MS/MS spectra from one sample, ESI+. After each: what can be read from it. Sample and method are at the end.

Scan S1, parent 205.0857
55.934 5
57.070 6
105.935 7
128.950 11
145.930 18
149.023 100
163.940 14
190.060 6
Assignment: The ion is C12H13O3+. It comes off at 8.0 min.
Possible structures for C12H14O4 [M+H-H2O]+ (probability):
- Diethyl phthalate, CCOC(=O)c1ccccc1C(=O)OCC: 0.30
- Monobutyl phthalate, CCCCOC(=O)c1ccccc1C(=O)O: 0.06
- not listed: 0.64
Peaks:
- m/z 57.070 C4H9+
- m/z 149.023 C8H5O3+ (loss of C4H8)

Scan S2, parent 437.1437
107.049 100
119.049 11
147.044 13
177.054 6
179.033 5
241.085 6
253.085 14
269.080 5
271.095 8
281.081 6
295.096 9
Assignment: C21H25O10+; most likely C21H24O10 as [M+H]+. No structure assigned. Class: Linear 1,3-diarylpropanoids. It comes off at 8.0 min.
Possible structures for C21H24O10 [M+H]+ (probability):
- Coatlin A, O=C(c1ccc(O)c(C2OC(CO)C(O)C(O)C2O)c1O)C(O)Cc1ccc(O)cc1: 0.30
- O=C(CC(O)c1ccc(O)cc1)c1ccc(O)c(C2OC(CO)C(O)C(O)C2O)c1O: 0.03
- not listed: 0.67
Peaks:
- m/z 107.049 C7H7O+
- m/z 119.049 C8H7O+
- m/z 147.044 C9H7O2+
- m/z 177.054 C10H9O3+
- m/z 179.033 C9H7O4+
- m/z 241.085 C15H13O3+
- m/z 253.085 C16H13O3+
- m/z 269.080 C16H13O4+
- m/z 271.095 C16H15O4+
- m/z 295.096 C18H15O4+

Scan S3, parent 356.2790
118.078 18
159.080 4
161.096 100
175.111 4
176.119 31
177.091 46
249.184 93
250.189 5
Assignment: Tentatively 1,4-bis(2-tert-butylperoxypropan-2-yl)benzene, CC(C)(C)OOC(C)(C)c1ccc(C(C)(C)OOC(C)(C)C)cc1 (C20H34O4, [M+NH4]+). It comes off at 8.0 min.
Possible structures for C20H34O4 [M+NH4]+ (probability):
- 1,4-bis(2-tert-butylperoxypropan-2-yl)benzene, CC(C)(C)OOC(C)(C)c1ccc(C(C)(C)OOC(C)(C)C)cc1: 0.57
- not listed: 0.43
Peaks:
- m/z 118.078 C9H10+•
- m/z 159.080 C11H11O+
- m/z 161.096 C11H13O+
- m/z 175.111 C12H15O+
- m/z 176.119 C12H16O+•
- m/z 177.091 C11H13O2+

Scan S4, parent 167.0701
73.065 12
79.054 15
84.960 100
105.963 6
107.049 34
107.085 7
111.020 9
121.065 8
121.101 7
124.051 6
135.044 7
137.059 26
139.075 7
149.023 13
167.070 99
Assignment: C9H11O3+; most likely C9H10O3 as [M+H]+. No structure assigned. It comes off at 8.1 min.

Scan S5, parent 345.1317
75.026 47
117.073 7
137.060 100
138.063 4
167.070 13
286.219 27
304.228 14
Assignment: C19H21O6+; most likely C19H20O6 as [M+H]+. No structure assigned. It comes off at 8.1 min.
Peaks:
- m/z 137.060 C8H9O2+
- m/z 167.070 C9H11O3+

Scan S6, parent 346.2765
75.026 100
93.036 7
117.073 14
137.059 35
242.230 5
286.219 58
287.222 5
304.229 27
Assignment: Precursor loses C3H6 to 304.229. Tentative formulas, best first: C19H40NO2S+, score 0.39. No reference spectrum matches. It comes off at 8.1 min.

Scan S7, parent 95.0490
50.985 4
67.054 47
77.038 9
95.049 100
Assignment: C6H7O+; most likely C6H6O as [M+H]+. No structure assigned. It comes off at 8.1 min.
Possible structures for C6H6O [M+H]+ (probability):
- Oxepine, C1=CC=COC=C1: 0.05
- 5-methylidenecyclopent-2-en-1-one, C=C1CC=CC1=O: 0.04
- cyclopenta-1,4-diene-1-carbaldehyde, O=CC1=CCC=C1: 0.03
- not listed: 0.88
Peaks:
- m/z 67.054 C5H7+ (loss of CO)
- m/z 77.038 C6H5+ (loss of H2O)
- m/z 95.049 C6H7O+ precursor

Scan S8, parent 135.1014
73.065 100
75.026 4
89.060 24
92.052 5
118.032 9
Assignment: [M+H]+ of C6H14O3, probably 2-(2-Ethoxyethoxy)ethanol, CCOCCOCCO. Class: Organooxygen compounds. It comes off at 8.1 min.
Possible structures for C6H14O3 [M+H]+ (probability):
- 2-(2-Ethoxyethoxy)ethanol, CCOCCOCCO: 0.80
- not listed: 0.20
Peaks:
- m/z 73.065 C4H9O+ (*CCOCC)
- m/z 89.060 C4H9O2+ (loss of C2H6O)

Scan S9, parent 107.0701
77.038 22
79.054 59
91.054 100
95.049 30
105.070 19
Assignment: The ion is C4H11O3+. This scan alone may not settle the call. It comes off at 8.1 min.

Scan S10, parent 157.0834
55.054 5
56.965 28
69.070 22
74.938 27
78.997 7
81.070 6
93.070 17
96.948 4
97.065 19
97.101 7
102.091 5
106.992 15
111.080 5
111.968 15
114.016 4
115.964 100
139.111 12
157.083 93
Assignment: The ion is C6H14NaO3+. Another ion of the same compound would help confirm this. Some main peaks are unassigned, so the spectrum may be mixed. It comes off at 8.2 min.

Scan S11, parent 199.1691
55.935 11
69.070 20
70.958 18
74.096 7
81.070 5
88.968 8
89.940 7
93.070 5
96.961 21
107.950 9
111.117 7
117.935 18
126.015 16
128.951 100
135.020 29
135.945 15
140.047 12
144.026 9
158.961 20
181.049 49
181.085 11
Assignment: C12H23O2+; most likely C12H22O2 as [M+H]+. No structure assigned. Some main peaks are unassigned, so the spectrum may be mixed. It comes off at 8.2 min.

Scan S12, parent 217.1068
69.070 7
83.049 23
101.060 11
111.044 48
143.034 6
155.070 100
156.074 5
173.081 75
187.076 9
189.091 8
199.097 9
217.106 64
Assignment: Tentatively Lactone G (AA-DEG), O=C1CCCCC(=O)OCCOCCO1 (C10H16O5, [M+H]+). It comes off at 8.2 min.
Possible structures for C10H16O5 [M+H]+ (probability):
- Lactone G (AA-DEG), O=C1CCCCC(=O)OCCOCCO1: 0.61
- not listed: 0.39
Peaks:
- m/z 69.070 C5H9+
- m/z 83.049 C5H7O+
- m/z 101.060 C5H9O2+
- m/z 111.044 C6H7O2+
- m/z 143.034 C6H7O4+ (loss of C4H10O)
- m/z 155.070 C8H11O3+ (loss of C2H6O2)
- m/z 173.081 C8H13O4+ (loss of C2H4O)
- m/z 199.097 C10H15O4+ (loss of H2O)
- m/z 217.106 C10H17O5+ precursor

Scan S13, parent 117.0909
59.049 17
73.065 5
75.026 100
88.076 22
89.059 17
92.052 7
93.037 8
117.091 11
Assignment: The ion is C6H13O2+. Another ion of the same compound would help confirm this. Some main peaks are unassigned, so the spectrum may be mixed. It comes off at 8.2 min.

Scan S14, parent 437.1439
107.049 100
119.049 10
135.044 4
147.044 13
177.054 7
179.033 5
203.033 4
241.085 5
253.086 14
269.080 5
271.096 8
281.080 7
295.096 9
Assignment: C21H25O10+; most likely C21H24O10 as [M+H]+. No structure assigned. Class: Linear 1,3-diarylpropanoids. It comes off at 8.2 min.
Possible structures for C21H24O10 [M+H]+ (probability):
- Coatlin A, O=C(c1ccc(O)c(C2OC(CO)C(O)C(O)C2O)c1O)C(O)Cc1ccc(O)cc1: 0.30
- O=C(CC(O)c1ccc(O)cc1)c1ccc(O)c(C2OC(CO)C(O)C(O)C2O)c1O: 0.03
- not listed: 0.67
Peaks:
- m/z 107.049 C7H7O+
- m/z 119.049 C8H7O+
- m/z 135.044 C8H7O2+
- m/z 147.044 C9H7O2+
- m/z 177.054 C10H9O3+
- m/z 179.033 C9H7O4+
- m/z 203.033 C11H7O4+
- m/z 241.085 C15H13O3+
- m/z 253.086 C16H13O3+
- m/z 269.080 C16H13O4+
- m/z 271.096 C16H15O4+
- m/z 295.096 C18H15O4+

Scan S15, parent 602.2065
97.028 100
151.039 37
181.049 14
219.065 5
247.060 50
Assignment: Tentatively COc1cc(OC2OC(CO)C(O)C(O)C2OC2OCC(O)(COC(=O)c3ccc(O)c(OC)c3)C2O)ccc1O or a related isomer (C26H32O15, [M+NH4]+). Class: Tannins. It comes off at 8.2 min.
Possible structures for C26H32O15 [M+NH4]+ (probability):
- COc1cc(OC2OC(CO)C(O)C(O)C2OC2OCC(O)(COC(=O)c3ccc(O)c(OC)c3)C2O)ccc1O: 0.21
- COc1cc(C(=O)OCC2(O)COC(OC3C(Oc4ccc(O)cc4OC)OC(CO)C(O)C3O)C2O)ccc1O: 0.14
- COc1cc(OC2OC(COC3OCC(O)(COC(=O)c4ccc(O)c(OC)c4)C3O)C(O)C(O)C2O)ccc1O: 0.04
- not listed: 0.61
Peaks:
- m/z 97.028 C5H5O2+
- m/z 151.039 C8H7O3+
- m/z 181.049 C9H9O4+
- m/z 219.065 C12H11O4+
- m/z 247.060 C13H11O5+

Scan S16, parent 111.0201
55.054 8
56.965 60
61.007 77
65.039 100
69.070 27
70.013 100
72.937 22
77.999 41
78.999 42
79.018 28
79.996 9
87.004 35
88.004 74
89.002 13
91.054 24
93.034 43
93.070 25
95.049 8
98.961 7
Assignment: No confident formula. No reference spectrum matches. It comes off at 8.3 min.

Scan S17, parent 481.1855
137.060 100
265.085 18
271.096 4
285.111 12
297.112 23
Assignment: Best ion formula, uncertain: C27H29O8+. It comes off at 8.3 min.
Peaks:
- m/z 137.060 C8H9O2+
- m/z 265.085 C17H13O3+
- m/z 271.096 C16H15O4+
- m/z 285.111 C17H17O4+
- m/z 297.112 C18H17O4+

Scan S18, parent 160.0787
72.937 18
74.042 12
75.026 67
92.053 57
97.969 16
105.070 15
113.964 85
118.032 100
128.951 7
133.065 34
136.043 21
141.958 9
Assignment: Precursor loses C3H6 to 118.032. No confident formula. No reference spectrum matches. It comes off at 8.3 min.

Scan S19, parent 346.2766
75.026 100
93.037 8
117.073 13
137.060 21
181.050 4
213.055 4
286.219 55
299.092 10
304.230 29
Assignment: Precursor loses C3H6 to 304.230. Tentative formulas, best first: C19H40NO2S+, score 0.63. The first would be C19H39NO2S as [M+H]+. Assuming C19H40NO2S+: peaks explained: 304.230 C16H34NO2S+, 286.219 C16H32NOS+, 117.073 C6H13S+, 93.037 C3H9OS+, 75.026 C3H7S+. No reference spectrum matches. It comes off at 8.3 min.

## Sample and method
Listed for the study as a whole: Aspergillaceae sp., Meruliaceae sp.
Instrument: Q Exactive Plus
Study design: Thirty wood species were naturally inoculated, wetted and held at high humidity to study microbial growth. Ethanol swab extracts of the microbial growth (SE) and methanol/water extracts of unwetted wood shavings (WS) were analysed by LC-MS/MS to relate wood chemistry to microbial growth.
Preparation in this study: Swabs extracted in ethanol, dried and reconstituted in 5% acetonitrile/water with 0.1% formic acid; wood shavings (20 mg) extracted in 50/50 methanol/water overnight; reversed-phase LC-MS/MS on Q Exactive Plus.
Extract: 50/50 methanol/water
Material: unwetted wood shavings
Title: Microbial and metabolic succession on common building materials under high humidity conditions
Keywords: metabolomics, built environment, wood
Repository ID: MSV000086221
